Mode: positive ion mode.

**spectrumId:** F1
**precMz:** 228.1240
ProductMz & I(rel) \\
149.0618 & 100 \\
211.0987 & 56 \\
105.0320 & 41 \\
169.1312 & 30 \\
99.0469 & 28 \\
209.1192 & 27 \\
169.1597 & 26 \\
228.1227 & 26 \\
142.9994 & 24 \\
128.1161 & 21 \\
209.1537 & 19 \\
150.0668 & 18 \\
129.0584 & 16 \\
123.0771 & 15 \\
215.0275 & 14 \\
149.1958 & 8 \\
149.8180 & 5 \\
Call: Tentative composition C11H18NO4+. The call may need more than this one scan. Some main peaks are unassigned, so the spectrum may be mixed. RT = 343 s

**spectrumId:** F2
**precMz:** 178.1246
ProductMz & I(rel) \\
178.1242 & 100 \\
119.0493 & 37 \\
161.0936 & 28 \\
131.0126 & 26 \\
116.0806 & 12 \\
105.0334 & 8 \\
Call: Losses from the precursor: C3H9N to 119.0493. RT = 330 s

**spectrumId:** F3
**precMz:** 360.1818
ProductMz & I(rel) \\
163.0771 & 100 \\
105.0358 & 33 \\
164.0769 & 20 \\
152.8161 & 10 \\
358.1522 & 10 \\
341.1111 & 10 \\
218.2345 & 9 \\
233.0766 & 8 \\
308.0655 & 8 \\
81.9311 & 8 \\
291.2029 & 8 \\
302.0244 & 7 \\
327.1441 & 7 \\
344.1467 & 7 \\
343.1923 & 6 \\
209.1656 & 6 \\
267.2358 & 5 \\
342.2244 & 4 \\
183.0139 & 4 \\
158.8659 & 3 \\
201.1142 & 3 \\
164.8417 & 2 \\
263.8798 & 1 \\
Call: The ion is C20H26NO5+. This scan alone may not settle the call. Some main peaks are unassigned, so the spectrum may be mixed. RT = 328 s

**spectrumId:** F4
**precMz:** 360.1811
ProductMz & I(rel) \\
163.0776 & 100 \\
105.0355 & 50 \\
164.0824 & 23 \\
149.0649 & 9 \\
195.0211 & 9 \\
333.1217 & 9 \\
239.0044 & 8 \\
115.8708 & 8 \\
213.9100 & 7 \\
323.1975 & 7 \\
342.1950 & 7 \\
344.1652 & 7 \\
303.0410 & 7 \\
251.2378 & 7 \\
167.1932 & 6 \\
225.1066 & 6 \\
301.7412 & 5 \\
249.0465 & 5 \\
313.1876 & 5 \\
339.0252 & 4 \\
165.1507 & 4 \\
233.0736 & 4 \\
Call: The ion is C20H26NO5+. This scan alone may not settle the call. Some main peaks are unassigned, so the spectrum may be mixed. RT = 330 s

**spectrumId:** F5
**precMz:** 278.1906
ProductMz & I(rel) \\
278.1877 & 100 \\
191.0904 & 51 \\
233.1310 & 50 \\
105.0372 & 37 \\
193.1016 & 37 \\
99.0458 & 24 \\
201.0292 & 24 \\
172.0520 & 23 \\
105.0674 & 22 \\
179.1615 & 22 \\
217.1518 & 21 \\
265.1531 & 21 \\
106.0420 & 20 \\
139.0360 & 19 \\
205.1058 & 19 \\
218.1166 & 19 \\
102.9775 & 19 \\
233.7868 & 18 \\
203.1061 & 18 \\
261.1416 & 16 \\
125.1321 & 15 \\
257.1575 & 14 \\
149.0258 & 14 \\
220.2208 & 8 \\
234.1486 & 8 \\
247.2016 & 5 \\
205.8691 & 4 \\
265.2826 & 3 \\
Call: Tentative composition C20H24N+. Some main peaks are unassigned, so the spectrum may be mixed. RT = 344 s

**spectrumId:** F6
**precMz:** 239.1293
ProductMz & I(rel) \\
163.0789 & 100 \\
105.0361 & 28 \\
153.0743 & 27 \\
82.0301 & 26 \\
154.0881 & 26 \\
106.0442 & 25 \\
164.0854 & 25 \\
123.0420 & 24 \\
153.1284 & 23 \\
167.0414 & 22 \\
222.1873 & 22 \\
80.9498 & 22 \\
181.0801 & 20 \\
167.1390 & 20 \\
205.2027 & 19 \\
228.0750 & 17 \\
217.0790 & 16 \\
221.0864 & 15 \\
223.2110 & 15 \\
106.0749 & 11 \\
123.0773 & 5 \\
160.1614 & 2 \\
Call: Tentative composition C13H19O4+. This scan alone may not settle the call. Some main peaks are unassigned, so the spectrum may be mixed. RT = 330 s

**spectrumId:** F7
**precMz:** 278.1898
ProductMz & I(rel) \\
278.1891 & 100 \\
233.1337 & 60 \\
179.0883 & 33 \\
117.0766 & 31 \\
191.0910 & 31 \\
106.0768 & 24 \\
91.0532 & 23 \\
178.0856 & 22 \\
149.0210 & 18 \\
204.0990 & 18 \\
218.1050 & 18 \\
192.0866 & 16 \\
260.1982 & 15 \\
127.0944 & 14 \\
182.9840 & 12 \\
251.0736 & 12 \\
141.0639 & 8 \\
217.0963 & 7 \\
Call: Tentative composition C20H24N+. This scan alone may not settle the call. RT = 348 s

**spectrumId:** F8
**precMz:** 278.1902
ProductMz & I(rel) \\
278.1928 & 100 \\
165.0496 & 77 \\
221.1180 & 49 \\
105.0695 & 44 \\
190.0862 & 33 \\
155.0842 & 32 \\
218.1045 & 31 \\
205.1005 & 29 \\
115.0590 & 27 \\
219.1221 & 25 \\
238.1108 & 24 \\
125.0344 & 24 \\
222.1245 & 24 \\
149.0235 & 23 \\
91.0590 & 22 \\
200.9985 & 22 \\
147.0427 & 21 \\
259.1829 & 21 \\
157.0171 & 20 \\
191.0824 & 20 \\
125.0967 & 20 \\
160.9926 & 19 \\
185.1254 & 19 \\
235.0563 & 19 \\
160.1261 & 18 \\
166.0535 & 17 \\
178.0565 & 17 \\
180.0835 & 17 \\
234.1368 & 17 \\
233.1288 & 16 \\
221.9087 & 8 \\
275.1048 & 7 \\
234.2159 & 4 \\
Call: By mass alone: 155.0842 C12H11+, 105.0695 C8H9+. RT = 337 s

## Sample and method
Sample origin: Homo sapiens
Mass spectrometer: maXis
Preparation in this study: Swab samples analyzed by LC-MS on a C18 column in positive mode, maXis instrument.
Sample: material: skin swab, navel; method: C18 column, positive mode, maXis
Dataset: Surferbiome London
